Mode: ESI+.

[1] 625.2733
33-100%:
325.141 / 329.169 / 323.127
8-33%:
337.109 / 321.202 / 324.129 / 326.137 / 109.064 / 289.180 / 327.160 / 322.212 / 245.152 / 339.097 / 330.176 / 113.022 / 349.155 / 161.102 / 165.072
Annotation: No formula scored well. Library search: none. Observed at 5.1 min.

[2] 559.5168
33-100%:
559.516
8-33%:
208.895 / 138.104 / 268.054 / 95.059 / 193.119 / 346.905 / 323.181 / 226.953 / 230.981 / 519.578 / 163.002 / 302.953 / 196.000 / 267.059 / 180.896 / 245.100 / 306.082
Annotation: Ion formula probably C34H68N2NaO2+. This ion alone may not settle the call. Much of the strong signal is not assigned to this ion. Observed at 12.8 min.

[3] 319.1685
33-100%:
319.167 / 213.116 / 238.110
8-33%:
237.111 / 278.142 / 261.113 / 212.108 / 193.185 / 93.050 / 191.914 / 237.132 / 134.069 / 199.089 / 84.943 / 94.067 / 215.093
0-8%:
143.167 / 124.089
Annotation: No formula scored well. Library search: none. Observed at 13.1 min.

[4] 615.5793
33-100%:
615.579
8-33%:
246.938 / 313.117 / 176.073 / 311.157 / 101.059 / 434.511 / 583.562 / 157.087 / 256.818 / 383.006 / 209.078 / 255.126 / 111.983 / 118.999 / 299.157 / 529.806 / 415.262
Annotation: Ion formula probably C38H76N2NaO2+. This ion alone may not settle the call. Observed at 10.6 min.

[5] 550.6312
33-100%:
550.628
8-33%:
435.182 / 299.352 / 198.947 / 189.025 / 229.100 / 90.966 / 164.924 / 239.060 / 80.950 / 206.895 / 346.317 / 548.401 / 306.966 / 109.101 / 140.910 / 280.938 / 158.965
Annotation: Ion formula probably C38H80N+. A better scan would help confirm this. Much of the strong signal is not assigned to this ion. Observed at 11.3 min.

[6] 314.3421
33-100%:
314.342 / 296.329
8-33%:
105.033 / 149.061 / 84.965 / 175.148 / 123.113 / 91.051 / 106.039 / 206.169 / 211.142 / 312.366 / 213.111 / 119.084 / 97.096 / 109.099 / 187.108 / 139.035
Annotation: Ion formula probably C20H44NO+. Much of the strong signal is not assigned to this ion. Observed at 6.6 min.

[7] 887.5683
33-100%:
609.273 [C35H37N4O6+] / 887.569 [C55H75N4O6+ precursor] / 610.270
8-33%:
608.260 / 611.275 / 591.262 [C35H35N4O5+] / 249.168 / 312.012 / 593.262 [C36H37N2O6+] / 591.296 [C36H39N4O4+] / 272.036 / 669.629 / 727.568 / 175.032 / 835.370 / 162.997 [C3H3N2O6+] / 176.905 / 559.963
Annotation: Ion formula probably C55H75N4O6+. Observed at 12.1 min.
Chance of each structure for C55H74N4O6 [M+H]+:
- Bacteriochlorophyll B, CC=C1c2cc3[nH]c4c(c3C)C(=O)C(C(=O)OC)c4c3nc(cc4[nH]c(cc(n2)C1C)c(C(C)=O)c4C)C(C)C3CCC(=O)OCC=C(C)CCCC(C)CCCC(C)CCCC(C)C: 0.18
- C=Cc1c2[nH]c(c1C)C=C1NC(=C3c4[nH]c(c(C)c4C(=O)C3C(=O)OC)C=c3[nH]c(c(C=O)c3CC)=C2)C(CCC(=O)OCC=C(C)CCCC(C)CCCC(C)CCCC(C)C)C1C: 0.04
- something else: 0.78

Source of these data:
Sample origin: Porites
Instrument: maXis
Study design: Coral (Porites) samples were collected to allow 3D visualization of the coral metabolome.
Material: coral tissue
Data set: 3D Coral Metabolomics
Tags: coral
Accession: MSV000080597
